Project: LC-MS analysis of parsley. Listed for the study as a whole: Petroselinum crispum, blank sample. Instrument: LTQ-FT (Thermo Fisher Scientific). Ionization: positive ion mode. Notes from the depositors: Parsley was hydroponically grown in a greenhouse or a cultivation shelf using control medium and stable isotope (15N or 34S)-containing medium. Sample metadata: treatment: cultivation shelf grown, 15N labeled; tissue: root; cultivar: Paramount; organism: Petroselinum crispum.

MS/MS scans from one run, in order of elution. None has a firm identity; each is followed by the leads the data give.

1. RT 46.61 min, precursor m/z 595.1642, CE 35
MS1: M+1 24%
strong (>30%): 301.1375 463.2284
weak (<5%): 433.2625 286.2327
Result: Ion formula probably C27H31O15+. This scan alone may not settle the call. Some main peaks are unassigned, so the spectrum may be mixed.

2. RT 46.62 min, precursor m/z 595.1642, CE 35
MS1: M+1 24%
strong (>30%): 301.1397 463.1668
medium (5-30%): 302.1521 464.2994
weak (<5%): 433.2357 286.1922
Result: Ion formula probably C27H31O15+. This scan alone may not settle the call. Some main peaks are unassigned, so the spectrum may be mixed.

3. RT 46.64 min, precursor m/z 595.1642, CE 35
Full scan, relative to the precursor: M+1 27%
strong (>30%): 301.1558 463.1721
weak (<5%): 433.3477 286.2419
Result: Ion formula probably C27H31O15+. This scan alone may not settle the call.

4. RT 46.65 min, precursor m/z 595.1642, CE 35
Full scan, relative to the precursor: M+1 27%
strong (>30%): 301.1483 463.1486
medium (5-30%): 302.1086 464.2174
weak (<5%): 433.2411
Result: Composition C27H31O15+; not identified further. This scan alone may not settle the call.

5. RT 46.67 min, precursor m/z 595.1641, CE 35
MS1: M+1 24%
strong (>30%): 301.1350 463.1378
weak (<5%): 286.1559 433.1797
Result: Composition C27H31O15+; not identified further. This scan alone may not settle the call. Some main peaks are unassigned, so the spectrum may be mixed.

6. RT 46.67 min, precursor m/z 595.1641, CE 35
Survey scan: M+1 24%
strong (>30%): 301.1444 [C18H21O4+] 463.1745
medium (5-30%): 302.1234 464.2315
weak (<5%): 433.2542
Result: Composition C27H31O15+; not identified further. This scan alone may not settle the call.
Chance of each structure: Peonidin 3-O-sambubioside, COc1cc(-c2[o+]c3cc(O)cc(O)c3cc2OC2OC(CO)C(O)C(O)C2OC2OCC(O)C(O)C2O)ccc1O as [M]+: 0.05; COc1cc(-c2[o+]c3cc(O)cc(O)c3cc2OC2OC(CO)C(OC3OC(CO)C(O)C3O)C(O)C2O)ccc1O as [M]+: 0.03; COc1ccc(-c2cc(=O)c3c(O)cc(OC4OC(CO)C(OC5OCC(O)C(O)C5O)C(O)C4O)cc3o2)cc1O as [M+H]+: 0.03; COc1cc(-c2[o+]c3cc(O)cc(O)c3cc2OC2OC(CO)C(OC3OCC(O)C(O)C3O)C(O)C2O)ccc1O as [M]+: 0.03; not listed: 0.86

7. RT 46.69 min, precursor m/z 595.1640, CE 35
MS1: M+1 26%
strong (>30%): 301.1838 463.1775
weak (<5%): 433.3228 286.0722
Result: Composition C27H31O15+; not identified further. This scan alone may not settle the call. Some main peaks are unassigned, so the spectrum may be mixed.

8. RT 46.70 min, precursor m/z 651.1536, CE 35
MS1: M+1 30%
strong (>30%): 271.1036 [C9H19O9+]
medium (5-30%): 433.2288
weak (<5%): 489.2518
Result: Ion formula probably C29H31O17+. This scan alone may not settle the call.
Chance of each structure: Apigenin 7-O-(6''-malonyl-apiosyl-glucoside), O=C(O)CC(=O)OCC1OC(OCC2OC(Oc3cc(O)c4c(=O)cc(-c5ccc(O)cc5)oc4c3)C(O)C(O)C2O)C(O)C1O as [M+H]+: 0.15; O=C(O)CC(=O)OCC1OC(Oc2cc3c(O)cc(O)cc3[o+]c2-c2ccc(O)cc2)C(OC2OCC(O)C(O)C2O)C(O)C1O as [M]+: 0.11; Malonylapiin, O=C(O)CC(=O)OCC1OC(Oc2cc(O)c3c(=O)cc(-c4ccc(O)cc4)oc3c2)C(OC2OCC(O)(CO)C2O)C(O)C1O as [M+H]+: 0.09; not listed: 0.65

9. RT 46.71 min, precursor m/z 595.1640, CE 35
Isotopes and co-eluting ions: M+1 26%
strong (>30%): 301.1425 [C18H21O4+] 463.1449 [C19H27O13+]
medium (5-30%): 302.2128 464.2413
weak (<5%): 433.2250
Result: Composition C27H31O15+; not identified further. This scan alone may not settle the call.

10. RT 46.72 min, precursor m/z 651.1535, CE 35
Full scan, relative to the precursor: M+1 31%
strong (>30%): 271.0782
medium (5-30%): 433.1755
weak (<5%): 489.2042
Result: Ion formula probably C29H31O17+. This scan alone may not settle the call. Some main peaks are unassigned, so the spectrum may be mixed.

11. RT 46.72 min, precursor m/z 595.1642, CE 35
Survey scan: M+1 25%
strong (>30%): 301.1274 [C14H21O7+] 463.1833
weak (<5%): 433.1881 286.0920
Result: Composition C27H31O15+; not identified further. This scan alone may not settle the call.
Chance of each structure: Peonidin 3-O-sambubioside, COc1cc(-c2[o+]c3cc(O)cc(O)c3cc2OC2OC(CO)C(O)C(O)C2OC2OCC(O)C(O)C2O)ccc1O as [M]+: 0.05; COc1cc(-c2[o+]c3cc(O)cc(O)c3cc2OC2OC(CO)C(OC3OC(CO)C(O)C3O)C(O)C2O)ccc1O as [M]+: 0.03; COc1ccc(-c2cc(=O)c3c(O)cc(OC4OC(CO)C(OC5OCC(O)C(O)C5O)C(O)C4O)cc3o2)cc1O as [M+H]+: 0.03; COc1cc(-c2[o+]c3cc(O)cc(O)c3cc2OC2OC(CO)C(OC3OCC(O)C(O)C3O)C(O)C2O)ccc1O as [M]+: 0.03; not listed: 0.86

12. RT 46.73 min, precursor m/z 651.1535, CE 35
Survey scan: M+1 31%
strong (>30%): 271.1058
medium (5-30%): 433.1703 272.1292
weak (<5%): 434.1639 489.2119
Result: Ion formula probably C29H31O17+. This scan alone may not settle the call. Some main peaks are unassigned, so the spectrum may be mixed.

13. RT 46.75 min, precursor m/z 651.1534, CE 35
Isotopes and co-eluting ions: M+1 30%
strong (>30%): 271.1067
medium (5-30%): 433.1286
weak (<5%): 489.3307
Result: Ion formula probably C29H31O17+. This scan alone may not settle the call. Some main peaks are unassigned, so the spectrum may be mixed.

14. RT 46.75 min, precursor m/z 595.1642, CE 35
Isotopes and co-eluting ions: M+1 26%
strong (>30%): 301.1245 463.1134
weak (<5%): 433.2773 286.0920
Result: Composition C27H31O15+; not identified further. This scan alone may not settle the call.

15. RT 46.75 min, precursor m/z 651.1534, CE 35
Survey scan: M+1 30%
strong (>30%): 271.1127 [C20H15O+]
medium (5-30%): 433.1394 272.1830
weak (<5%): 434.2156 489.2172
Result: Ion formula probably C29H31O17+. This scan alone may not settle the call.
Chance of each structure: Apigenin 7-O-(6''-malonyl-apiosyl-glucoside), O=C(O)CC(=O)OCC1OC(OCC2OC(Oc3cc(O)c4c(=O)cc(-c5ccc(O)cc5)oc4c3)C(O)C(O)C2O)C(O)C1O as [M+H]+: 0.19; O=C(O)CC(=O)OCC1OC(Oc2cc3c(O)cc(O)cc3[o+]c2-c2ccc(O)cc2)C(OC2OCC(O)C(O)C2O)C(O)C1O as [M]+: 0.07; Malonylapiin, O=C(O)CC(=O)OCC1OC(Oc2cc(O)c3c(=O)cc(-c4ccc(O)cc4)oc3c2)C(OC2OCC(O)(CO)C2O)C(O)C1O as [M+H]+: 0.06; not listed: 0.68
